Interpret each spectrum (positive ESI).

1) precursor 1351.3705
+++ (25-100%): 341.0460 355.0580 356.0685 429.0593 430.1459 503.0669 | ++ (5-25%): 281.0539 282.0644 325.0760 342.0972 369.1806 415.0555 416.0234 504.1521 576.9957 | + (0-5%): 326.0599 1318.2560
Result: Reads as siloxane background ion. A better scan would help confirm this. Confidence 0.93. Eluted at 26.3 min.

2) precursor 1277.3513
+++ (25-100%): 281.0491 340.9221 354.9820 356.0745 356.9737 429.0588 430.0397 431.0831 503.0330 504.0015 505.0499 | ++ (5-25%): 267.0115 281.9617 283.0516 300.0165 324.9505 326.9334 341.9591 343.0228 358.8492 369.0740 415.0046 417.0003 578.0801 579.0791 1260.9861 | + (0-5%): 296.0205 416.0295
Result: Reads as siloxane background ion. A better scan would help confirm this. Confidence 0.93. Eluted at 26.0 min.

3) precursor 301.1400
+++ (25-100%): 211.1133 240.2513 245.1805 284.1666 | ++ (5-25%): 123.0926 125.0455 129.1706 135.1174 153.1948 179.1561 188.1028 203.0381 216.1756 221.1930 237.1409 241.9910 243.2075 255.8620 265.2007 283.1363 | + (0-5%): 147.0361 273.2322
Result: Tentative composition C16H22NaO4+. A better scan would help confirm this. Eluted at 25.8 min.

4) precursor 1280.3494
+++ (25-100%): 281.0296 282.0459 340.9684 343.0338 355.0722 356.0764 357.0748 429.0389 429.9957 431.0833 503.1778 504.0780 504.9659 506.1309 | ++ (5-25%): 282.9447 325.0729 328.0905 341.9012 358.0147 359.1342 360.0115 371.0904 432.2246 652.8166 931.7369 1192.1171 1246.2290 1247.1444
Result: Reads as siloxane background ion. A better scan would help confirm this. Confidence 0.93. Eluted at 26.2 min.

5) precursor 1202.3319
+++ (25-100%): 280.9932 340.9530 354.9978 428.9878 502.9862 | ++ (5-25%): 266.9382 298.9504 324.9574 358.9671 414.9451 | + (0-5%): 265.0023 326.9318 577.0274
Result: Reads as siloxane background ion. A better scan would help confirm this. Confidence 0.93. Eluted at 25.7 min.

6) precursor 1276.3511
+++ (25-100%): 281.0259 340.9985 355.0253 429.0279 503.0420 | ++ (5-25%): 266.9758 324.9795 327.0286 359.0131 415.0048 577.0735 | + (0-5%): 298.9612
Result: Reads as siloxane background ion. A better scan would help confirm this. Confidence 0.93. Eluted at 26.0 min.

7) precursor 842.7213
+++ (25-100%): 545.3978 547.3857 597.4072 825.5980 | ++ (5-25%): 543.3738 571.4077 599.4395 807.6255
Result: Composition C53H96NO6+; not identified further. A better scan would help confirm this. Much of the strong signal is not assigned to this ion. Eluted at 26.2 min.

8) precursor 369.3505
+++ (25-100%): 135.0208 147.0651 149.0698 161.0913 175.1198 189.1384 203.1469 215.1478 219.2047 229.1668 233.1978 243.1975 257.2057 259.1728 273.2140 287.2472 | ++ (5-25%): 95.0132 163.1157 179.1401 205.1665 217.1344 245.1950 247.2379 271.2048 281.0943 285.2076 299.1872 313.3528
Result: Composition C27H45+; not identified further. A better scan would help confirm this. Much of the strong signal is not assigned to this ion. Eluted at 25.7 min.

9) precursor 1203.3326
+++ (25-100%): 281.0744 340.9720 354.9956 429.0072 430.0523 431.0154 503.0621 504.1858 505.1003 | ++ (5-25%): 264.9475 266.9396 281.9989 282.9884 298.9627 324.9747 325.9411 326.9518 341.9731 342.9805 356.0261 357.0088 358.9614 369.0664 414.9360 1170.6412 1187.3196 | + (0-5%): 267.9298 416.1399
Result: Reads as siloxane background ion. A better scan would help confirm this. Confidence 0.93. Eluted at 25.7 min.

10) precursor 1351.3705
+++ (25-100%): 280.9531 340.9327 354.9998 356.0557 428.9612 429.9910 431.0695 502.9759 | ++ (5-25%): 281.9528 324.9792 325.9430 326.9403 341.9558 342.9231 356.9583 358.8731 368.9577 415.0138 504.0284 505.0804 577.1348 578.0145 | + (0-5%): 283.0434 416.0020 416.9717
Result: Reads as siloxane background ion. A better scan would help confirm this. Confidence 0.93. Eluted at 26.3 min.

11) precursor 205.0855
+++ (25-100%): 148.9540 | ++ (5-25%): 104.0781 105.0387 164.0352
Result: Tentative composition C12H13O3+. Much of the strong signal is not assigned to this ion. Eluted at 26.2 min.

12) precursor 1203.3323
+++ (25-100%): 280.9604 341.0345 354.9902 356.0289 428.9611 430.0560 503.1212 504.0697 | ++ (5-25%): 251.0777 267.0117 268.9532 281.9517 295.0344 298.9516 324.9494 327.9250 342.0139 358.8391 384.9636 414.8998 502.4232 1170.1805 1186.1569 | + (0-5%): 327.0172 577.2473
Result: Reads as siloxane background ion. A better scan would help confirm this. Confidence 0.93. Eluted at 25.9 min.

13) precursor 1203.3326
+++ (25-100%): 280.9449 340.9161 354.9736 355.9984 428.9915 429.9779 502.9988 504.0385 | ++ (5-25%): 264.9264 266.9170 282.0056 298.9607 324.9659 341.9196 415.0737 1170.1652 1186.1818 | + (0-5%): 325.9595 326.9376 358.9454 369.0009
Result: Reads as siloxane background ion. A better scan would help confirm this. Confidence 0.93. Eluted at 25.7 min.

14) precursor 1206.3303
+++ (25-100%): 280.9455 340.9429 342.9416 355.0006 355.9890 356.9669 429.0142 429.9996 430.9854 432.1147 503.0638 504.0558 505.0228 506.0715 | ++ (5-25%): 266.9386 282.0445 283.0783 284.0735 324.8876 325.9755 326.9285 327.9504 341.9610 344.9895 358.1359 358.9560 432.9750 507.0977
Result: Reads as siloxane background ion. A better scan would help confirm this. Confidence 0.93. Eluted at 25.7 min.

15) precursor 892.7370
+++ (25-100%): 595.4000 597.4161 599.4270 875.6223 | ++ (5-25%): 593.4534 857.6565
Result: Tentative composition C57H98NO6+. Eluted at 26.0 min.

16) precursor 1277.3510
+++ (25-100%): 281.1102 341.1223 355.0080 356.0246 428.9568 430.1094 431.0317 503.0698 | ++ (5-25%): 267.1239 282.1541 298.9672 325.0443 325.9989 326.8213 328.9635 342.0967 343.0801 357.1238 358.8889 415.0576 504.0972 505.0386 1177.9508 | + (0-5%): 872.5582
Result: Reads as siloxane background ion. A better scan would help confirm this. Confidence 0.93. Eluted at 26.2 min.

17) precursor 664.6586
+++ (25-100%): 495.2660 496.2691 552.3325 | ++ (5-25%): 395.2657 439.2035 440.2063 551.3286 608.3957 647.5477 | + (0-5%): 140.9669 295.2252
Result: Tentative composition C43H86NO3+. Much of the strong signal is not assigned to this ion. Eluted at 25.7 min.

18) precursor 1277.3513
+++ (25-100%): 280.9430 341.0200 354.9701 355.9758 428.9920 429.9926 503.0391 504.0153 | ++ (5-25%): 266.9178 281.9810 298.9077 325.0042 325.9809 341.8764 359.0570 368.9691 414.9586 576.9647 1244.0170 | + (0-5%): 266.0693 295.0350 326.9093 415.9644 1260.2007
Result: Reads as siloxane background ion. A better scan would help confirm this. Confidence 0.93. Eluted at 26.0 min.

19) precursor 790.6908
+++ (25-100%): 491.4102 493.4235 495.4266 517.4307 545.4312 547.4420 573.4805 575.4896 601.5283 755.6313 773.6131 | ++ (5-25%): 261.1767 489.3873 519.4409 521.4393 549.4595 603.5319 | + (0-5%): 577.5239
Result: Composition C49H92NO6+; not identified further. Eluted at 26.2 min.

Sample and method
Organism or sample type: Homo sapiens
Instrument: LTQ Velos ETD
Sample metadata: method: LC-MS/MS lipidomics positive mode; clinical group: undiagnosed disease network participant (proband or relative); material: blood plasma
Title: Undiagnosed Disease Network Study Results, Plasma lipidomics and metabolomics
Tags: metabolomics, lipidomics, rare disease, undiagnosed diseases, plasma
